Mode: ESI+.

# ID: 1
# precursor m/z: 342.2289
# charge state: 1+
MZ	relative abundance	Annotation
76.0400	43	C2H6NO2+
95.0860	74	C7H11+
97.1016	39	C7H13+
107.0859	35	C8H11+
125.0963	61	C8H13O+
182.1176	33	C10H16NO2+
189.1121	100	C9H17O4+
228.1230	31	C11H18NO4+
240.2321	35	C15H30NO+
249.1847	55	C16H25O2+ loss of C2H7NO3
//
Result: Tentatively the lipid FA 16:2;O2 amide of glycine (C18H31NO5, [M+H]+). Confidence 0.54. Elutes at 4.1 min.

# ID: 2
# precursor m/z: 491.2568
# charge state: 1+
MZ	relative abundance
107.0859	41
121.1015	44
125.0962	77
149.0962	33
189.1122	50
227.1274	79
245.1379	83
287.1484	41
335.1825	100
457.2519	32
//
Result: By mass alone: 149.0962 C10H13O+, 125.0962 C8H13O+, 121.1015 C9H13+, 107.0859 C8H11+. Elutes at 4.1 min.

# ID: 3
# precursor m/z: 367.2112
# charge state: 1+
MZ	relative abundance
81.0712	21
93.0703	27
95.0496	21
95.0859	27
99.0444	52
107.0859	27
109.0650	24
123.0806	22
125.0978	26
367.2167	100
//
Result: Ranked ion formulas (unconfirmed): C20H31O6+ (score 0.83, explains 67%). If right, neutral C20H30O6, [M+H]+. Assuming C20H31O6+: assigned ions: 123.0806 C8H11O+, 109.0650 C7H9O+, 107.0859 C8H11+, 99.0444 C5H7O2+, 95.0859 C7H11+, 95.0496 C6H7O+, 93.0703 C7H9+. Elutes at 4.1 min.

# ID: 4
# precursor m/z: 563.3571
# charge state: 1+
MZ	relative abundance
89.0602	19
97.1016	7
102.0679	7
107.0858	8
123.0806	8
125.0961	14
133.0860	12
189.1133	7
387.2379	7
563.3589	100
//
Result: Ranked ion formulas (unconfirmed): C32H51O8+ (score 0.75, explains 86%). Assuming C32H51O8+: fragments: 387.2379 C20H35O7+, 125.0961 C8H13O+, 123.0806 C8H11O+, 107.0858 C8H11+, 97.1016 C7H13+. Elutes at 4.1 min.

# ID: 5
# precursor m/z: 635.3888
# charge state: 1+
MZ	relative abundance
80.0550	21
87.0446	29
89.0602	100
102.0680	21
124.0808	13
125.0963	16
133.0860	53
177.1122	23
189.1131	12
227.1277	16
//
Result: Ranked ion formulas (unconfirmed): C34H55N2O9+ (score 0.10, explains 86%). By mass alone: 133.0860 C6H13O3+, 125.0963 C8H13O+, 89.0602 C4H9O2+, 87.0446 C4H7O2+. Commonly read as 133.0860 (polyethylene glycol unit), 89.0602 (polyethylene glycol unit), though other structures fit. Elutes at 4.1 min.

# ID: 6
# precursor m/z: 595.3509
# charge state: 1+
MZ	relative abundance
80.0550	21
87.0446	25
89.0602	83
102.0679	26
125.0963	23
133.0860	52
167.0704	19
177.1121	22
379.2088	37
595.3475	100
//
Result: By mass alone: 133.0860 C6H13O3+, 125.0963 C8H13O+, 89.0602 C4H9O2+, 87.0446 C4H7O2+. Commonly read as 133.0860 (polyethylene glycol unit), 89.0602 (polyethylene glycol unit), though other structures fit. Elutes at 4.2 min.

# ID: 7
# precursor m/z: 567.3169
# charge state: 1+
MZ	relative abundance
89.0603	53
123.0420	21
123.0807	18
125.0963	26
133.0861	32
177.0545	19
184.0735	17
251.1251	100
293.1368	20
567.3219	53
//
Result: By mass alone: 133.0861 C6H13O3+, 125.0963 C8H13O+, 123.0807 C8H11O+, 89.0603 C4H9O2+. Commonly read as 133.0861 (polyethylene glycol unit), 89.0603 (polyethylene glycol unit), though other structures fit. Elutes at 4.2 min.

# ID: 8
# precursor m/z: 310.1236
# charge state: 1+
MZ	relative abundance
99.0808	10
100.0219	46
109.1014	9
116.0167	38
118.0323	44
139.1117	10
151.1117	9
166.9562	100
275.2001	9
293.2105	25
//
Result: By mass alone: 151.1117 C10H15O+, 109.1014 C8H13+, 99.0808 C6H11O+. Elutes at 4.2 min.

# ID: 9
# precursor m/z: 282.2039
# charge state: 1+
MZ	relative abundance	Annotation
81.0705	11	C6H9+
93.0704	8	C7H9+
95.0859	12	C7H11+
99.0445	12	C5H7O2+
107.0494	31	C7H7O+
107.0858	10	C8H11+
109.1016	8	C8H13+
121.1014	6	C9H13+
265.1839	10
282.2033	100	precursor
//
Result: Likely N,N-bis(2-hydroxyethyl)decanamide, CCCCCCCCCC(=O)N(CCO)CCO (C14H29NO3, [M+Na]+). Another ion of the same compound would help confirm this. Confidence 0.73. Elutes at 4.2 min.

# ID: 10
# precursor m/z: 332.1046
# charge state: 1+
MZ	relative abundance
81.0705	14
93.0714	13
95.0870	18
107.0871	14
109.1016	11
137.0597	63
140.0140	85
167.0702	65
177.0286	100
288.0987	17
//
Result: By mass alone: 109.1016 C8H13+, 81.0705 C6H9+. Elutes at 4.2 min.

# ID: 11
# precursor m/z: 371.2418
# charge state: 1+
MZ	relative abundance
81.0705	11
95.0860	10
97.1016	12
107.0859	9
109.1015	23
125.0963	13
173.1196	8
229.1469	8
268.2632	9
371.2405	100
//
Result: By mass alone: 125.0963 C8H13O+, 109.1015 C8H13+, 107.0859 C8H11+, 97.1016 C7H13+, 95.0860 C7H11+, 81.0705 C6H9+. Elutes at 4.2 min.

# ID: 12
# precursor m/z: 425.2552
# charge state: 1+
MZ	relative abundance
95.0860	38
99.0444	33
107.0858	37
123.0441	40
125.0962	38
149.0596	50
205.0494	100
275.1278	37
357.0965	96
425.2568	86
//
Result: By mass alone: 125.0962 C8H13O+, 123.0441 C7H7O2+, 107.0858 C8H11+, 99.0444 C5H7O2+, 95.0860 C7H11+. Elutes at 4.2 min.

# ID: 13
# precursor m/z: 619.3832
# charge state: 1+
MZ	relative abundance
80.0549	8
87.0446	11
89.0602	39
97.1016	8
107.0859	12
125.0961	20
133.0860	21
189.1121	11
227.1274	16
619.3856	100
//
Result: Ranked ion formulas (unconfirmed): C35H55O9+ (score 0.72, explains 91%). Assuming C35H55O9+: fragments: 227.1274 C12H19O4+, 189.1121 C9H17O4+, 125.0961 C8H13O+, 107.0859 C8H11+, 97.1016 C7H13+, 87.0446 C4H7O2+. Elutes at 4.2 min.

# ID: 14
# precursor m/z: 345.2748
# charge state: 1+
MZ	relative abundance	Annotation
226.2161	100	C14H28NO+
227.2194	19
345.2741	11	precursor
//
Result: Ion C18H37N2O4+, likely [M+H]+ of C18H36N2O4; structure open. Confidence 0.84. Elutes at 4.2 min.
Chance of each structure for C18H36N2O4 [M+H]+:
- CCCCCCCCCCCC(=O)NCCN(CCO)CC(=O)O, p=49%
- CCCCCCCCCCCC(=O)N(CCO)CCNCC(=O)O, p=4%
- none of these, p=47%

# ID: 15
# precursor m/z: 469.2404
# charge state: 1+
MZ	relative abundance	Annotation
97.1016	27	C7H13+
107.0859	17	C8H11+
125.0962	37	C8H13O+
133.0648	12	C9H9O+
133.1012	20	C10H13+
161.0960	13	C11H13O+
189.1148	26
225.1106	14	C10H18NaO4+
227.1274	20	C12H19O4+
469.2402	100	precursor
//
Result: Tentative composition C22H38NaO9+. Elutes at 4.2 min.

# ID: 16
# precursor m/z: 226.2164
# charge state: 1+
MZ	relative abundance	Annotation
81.0705	9	C6H9+
95.0496	17	C6H7O+
95.0859	12	C7H11+
97.1016	9	C7H13+
109.1015	24	C8H13+
123.0807	11	C8H11O+
125.0962	15	C8H13O+
151.1117	21
209.1535	16
226.2164	100	precursor
//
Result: Tentative composition C14H28NO+. May be an in-source fragment. Confidence 0.76. Elutes at 4.2 min.

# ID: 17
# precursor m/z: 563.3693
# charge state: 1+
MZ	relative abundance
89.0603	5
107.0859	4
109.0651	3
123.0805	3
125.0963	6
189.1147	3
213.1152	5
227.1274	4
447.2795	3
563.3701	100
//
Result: Ranked ion formulas (unconfirmed): C31H51N2O7+ (score 0.49, explains 86%). By mass alone: 125.0963 C8H13O+, 123.0805 C8H11O+, 109.0651 C7H9O+, 107.0859 C8H11+, 89.0603 C4H9O2+. Commonly read as 89.0603 (polyethylene glycol unit), though other structures fit. Elutes at 4.2 min.

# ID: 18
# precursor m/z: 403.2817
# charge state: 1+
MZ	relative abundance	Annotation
81.0705	5	C6H9+
93.0704	3
95.0859	4
123.1170	3
125.0962	5	C8H13O+
217.1427	3
226.2164	100	C14H28NO+
227.2197	18
270.2425	43	C16H32NO2+
271.2461	9
//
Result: Tentative composition C20H39N2O6+. Confidence 0.67. Elutes at 4.2 min.
Chance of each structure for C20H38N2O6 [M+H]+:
- CCCCCCCCCCCC(=O)N(CCO)CCN(CC(=O)O)CC(=O)O, p=28%
- CCCCCCCCCCCC(=O)NCCN(CCOCC(=O)O)CC(=O)O, p=10%
- none of these, p=62%

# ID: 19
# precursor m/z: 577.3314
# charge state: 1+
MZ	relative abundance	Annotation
89.0602	14	C4H9O2+
95.0861	11	C7H11+
97.0652	13	C6H9O+
97.1016	11	C7H13+
125.0962	26	C8H13O+
189.1147	14
201.1273	13	C14H17O+
387.2379	19	C20H35O7+
463.2677	13
577.3344	100	precursor
//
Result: Tentative composition C30H50NaO9+. The call may need more than this one scan. Confidence 0.61. Elutes at 4.2 min.

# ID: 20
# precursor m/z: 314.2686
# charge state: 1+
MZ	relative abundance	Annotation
81.0704	14	C6H9+
93.0703	12	C7H9+
95.0859	16	C7H11+
109.1015	8	C8H13+
149.0597	10
212.2009	11	C13H26NO+
248.2371	19	C17H30N+ loss of CH6O3
276.2319	10
278.2475	100	C18H32NO+ loss of 2 H2O
279.2516	23
//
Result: Ion C18H36NO3+, likely [M+H]+ of C18H35NO3; structure open. Confidence 0.74. Elutes at 4.2 min.

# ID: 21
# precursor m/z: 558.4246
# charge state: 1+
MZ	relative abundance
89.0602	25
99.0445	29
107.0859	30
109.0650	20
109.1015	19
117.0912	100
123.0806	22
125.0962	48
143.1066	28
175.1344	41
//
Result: By mass alone: 143.1066 C8H15O2+, 125.0962 C8H13O+, 123.0806 C8H11O+, 117.0912 C6H13O2+, 109.1015 C8H13+, 109.0650 C7H9O+, 107.0859 C8H11+, 99.0445 C5H7O2+, 89.0602 C4H9O2+. Commonly read as 89.0602 (polyethylene glycol unit), though other structures fit. Elutes at 4.2 min.

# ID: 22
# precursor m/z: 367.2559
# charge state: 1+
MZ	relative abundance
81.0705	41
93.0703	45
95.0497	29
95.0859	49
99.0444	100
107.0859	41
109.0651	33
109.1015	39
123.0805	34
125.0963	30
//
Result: By mass alone: 125.0963 C8H13O+, 123.0805 C8H11O+, 109.1015 C8H13+, 109.0651 C7H9O+, 107.0859 C8H11+, 99.0444 C5H7O2+, 95.0859 C7H11+, 95.0497 C6H7O+, 93.0703 C7H9+, 81.0705 C6H9+. Elutes at 4.2 min.

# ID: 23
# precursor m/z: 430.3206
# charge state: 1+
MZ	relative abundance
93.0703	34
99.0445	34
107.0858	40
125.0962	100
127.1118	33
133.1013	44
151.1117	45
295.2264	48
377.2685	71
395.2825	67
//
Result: Losses from the precursor: H2O + NH3 to 395.2825. By mass alone: 151.1117 C10H15O+, 133.1013 C10H13+, 127.1118 C8H15O+, 125.0962 C8H13O+, 107.0858 C8H11+, 99.0445 C5H7O2+, 93.0703 C7H9+. Elutes at 4.3 min.

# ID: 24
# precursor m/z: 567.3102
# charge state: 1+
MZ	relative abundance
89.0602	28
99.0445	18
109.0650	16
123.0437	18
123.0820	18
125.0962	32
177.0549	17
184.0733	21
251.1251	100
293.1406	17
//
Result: By mass alone: 125.0962 C8H13O+, 109.0650 C7H9O+, 99.0445 C5H7O2+, 89.0602 C4H9O2+. Commonly read as 89.0602 (polyethylene glycol unit), though other structures fit. Elutes at 4.3 min.

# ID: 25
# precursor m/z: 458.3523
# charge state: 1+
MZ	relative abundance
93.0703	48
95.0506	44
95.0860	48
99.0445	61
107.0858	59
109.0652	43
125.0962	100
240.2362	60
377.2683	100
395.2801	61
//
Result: By mass alone: 125.0962 C8H13O+, 109.0652 C7H9O+, 107.0858 C8H11+, 99.0445 C5H7O2+, 95.0860 C7H11+, 93.0703 C7H9+. Elutes at 4.3 min.

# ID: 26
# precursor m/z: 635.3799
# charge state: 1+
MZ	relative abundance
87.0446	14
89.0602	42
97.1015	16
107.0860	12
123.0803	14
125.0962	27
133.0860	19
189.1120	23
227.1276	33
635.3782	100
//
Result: By mass alone: 133.0860 C6H13O3+, 125.0962 C8H13O+, 107.0860 C8H11+, 97.1015 C7H13+, 89.0602 C4H9O2+, 87.0446 C4H7O2+. Commonly read as 133.0860 (polyethylene glycol unit), 89.0602 (polyethylene glycol unit), though other structures fit. Elutes at 4.3 min.

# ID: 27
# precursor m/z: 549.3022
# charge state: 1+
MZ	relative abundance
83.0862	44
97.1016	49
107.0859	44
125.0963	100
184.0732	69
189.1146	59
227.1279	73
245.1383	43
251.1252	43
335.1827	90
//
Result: By mass alone: 125.0963 C8H13O+, 107.0859 C8H11+, 97.1016 C7H13+, 83.0862 C6H11+. Elutes at 4.3 min.

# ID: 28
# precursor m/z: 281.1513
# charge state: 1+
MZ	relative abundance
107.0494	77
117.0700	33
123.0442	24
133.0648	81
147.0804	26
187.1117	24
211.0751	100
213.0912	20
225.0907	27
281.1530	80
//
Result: Tentative composition C12H26O5P+. Another ion of the same compound would help confirm this. Elutes at 4.3 min.

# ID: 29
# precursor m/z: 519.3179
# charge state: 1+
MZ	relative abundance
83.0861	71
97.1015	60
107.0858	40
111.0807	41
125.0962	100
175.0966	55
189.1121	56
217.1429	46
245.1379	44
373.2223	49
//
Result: Ranked ion formulas (unconfirmed): C26H47O10+ (score 0.67, explains 91%); C27H43N4O6+ (score 0.15, explains 100%). If right, neutral C26H46O10, [M+H]+. Assuming C26H47O10+: main product ions: 373.2223 C19H33O7+, 245.1379 C12H21O5+, 217.1429 C11H21O4+, 189.1121 C9H17O4+, 175.0966 C8H15O4+, 125.0962 C8H13O+, 111.0807 C7H11O+, 107.0858 C8H11+, 97.1015 C7H13+, 83.0861 C6H11+. Elutes at 4.3 min.

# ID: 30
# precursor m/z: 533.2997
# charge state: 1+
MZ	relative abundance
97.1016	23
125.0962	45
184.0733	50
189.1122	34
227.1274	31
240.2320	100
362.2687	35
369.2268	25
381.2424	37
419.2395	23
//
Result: By mass alone: 125.0962 C8H13O+, 97.1016 C7H13+. Elutes at 4.3 min.

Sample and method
Organism: Homo sapiens
Mass spectrometer: Q Exactive
Preparation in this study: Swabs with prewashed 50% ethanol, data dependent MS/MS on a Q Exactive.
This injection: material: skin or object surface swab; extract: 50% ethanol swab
Data set: MS Group 4 Person 4.1 through 4.4
